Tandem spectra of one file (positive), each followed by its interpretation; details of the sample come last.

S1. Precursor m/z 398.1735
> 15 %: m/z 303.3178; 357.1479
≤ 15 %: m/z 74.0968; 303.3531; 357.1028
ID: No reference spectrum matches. Ranked ion formulas (unconfirmed): C24H25NNaO3+, score 0.25. By mass alone: 74.0968 C4H12N+. RT 12.0 min.

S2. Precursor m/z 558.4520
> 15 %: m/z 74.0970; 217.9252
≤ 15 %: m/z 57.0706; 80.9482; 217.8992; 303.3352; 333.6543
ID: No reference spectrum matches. No confident formula. By mass alone: 74.0970 C4H12N+, 57.0706 C4H9+. RT 11.3 min.

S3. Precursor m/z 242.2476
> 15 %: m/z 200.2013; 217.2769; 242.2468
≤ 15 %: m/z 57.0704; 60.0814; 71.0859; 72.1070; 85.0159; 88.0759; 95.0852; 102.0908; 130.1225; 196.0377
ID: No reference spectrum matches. No confident formula. Losses from the precursor: C3H6 to 200.2013. By mass alone: 88.0759 C4H10NO+, 71.0859 C5H11+, 60.0814 C3H10N+, 57.0704 C4H9+. RT 10.4 min.

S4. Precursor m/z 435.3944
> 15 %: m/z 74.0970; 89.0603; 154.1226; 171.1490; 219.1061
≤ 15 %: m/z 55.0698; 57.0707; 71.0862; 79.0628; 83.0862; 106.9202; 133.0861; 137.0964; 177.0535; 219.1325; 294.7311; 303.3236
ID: Likely formula C27H50N2O2 ([M+H]+, ion C27H51N2O2+). RT 11.0 min.
Peak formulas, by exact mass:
  m/z 57.0707 C4H9+
  m/z 71.0862 C5H11+
  m/z 74.0970 C4H12N+
  m/z 83.0862 C6H11+
  m/z 137.0964 C9H13O+
  m/z 154.1226 C9H16NO+
  m/z 171.1490 C9H19N2O+

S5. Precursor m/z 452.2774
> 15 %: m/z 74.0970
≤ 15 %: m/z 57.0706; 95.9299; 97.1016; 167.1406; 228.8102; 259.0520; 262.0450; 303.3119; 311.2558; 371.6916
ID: Likely formula C21H42NO7P ([M+H]+, ion C21H43NO7P+). Class: Glycerophospholipids. A better scan would help confirm this. RT 9.4 min.
Peak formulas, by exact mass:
  m/z 57.0706 C4H9+
  m/z 74.0970 C4H12N+
  m/z 97.1016 C7H13+

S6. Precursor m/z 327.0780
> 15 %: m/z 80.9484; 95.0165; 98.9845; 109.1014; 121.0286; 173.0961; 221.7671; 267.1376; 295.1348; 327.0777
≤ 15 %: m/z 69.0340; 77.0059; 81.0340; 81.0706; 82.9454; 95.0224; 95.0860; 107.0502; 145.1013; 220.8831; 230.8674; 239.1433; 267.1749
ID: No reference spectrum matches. No confident formula. By mass alone: 145.1013 C11H13+, 109.1014 C8H13+, 95.0860 C7H11+, 81.0706 C6H9+, 81.0340 C5H5O+, 69.0340 C4H5O+. RT 10.0 min.

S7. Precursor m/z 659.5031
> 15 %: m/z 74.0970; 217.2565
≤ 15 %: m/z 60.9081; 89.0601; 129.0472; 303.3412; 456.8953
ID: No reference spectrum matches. No confident formula. By mass alone: 89.0601 C4H9O2+, 74.0970 C4H12N+. RT 11.2 min.

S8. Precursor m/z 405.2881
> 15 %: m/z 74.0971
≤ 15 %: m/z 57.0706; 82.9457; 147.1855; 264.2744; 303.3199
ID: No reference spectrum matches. No confident formula. By mass alone: 74.0971 C4H12N+, 57.0706 C4H9+. RT 11.6 min.

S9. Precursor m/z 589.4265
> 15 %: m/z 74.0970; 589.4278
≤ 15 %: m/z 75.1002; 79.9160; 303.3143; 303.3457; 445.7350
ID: Ion formula probably C30H62NaO9+. This ion alone may not settle the call. Some main peaks are unassigned, so the spectrum may be mixed. RT 10.9 min.

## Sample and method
Source given for the study: environmental samples
Acquired on: Q Exactive
Material: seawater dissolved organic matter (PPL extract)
Setting: shipboard incubation experiment
Method: LC-MS/MS positive mode, Q Exactive
Project: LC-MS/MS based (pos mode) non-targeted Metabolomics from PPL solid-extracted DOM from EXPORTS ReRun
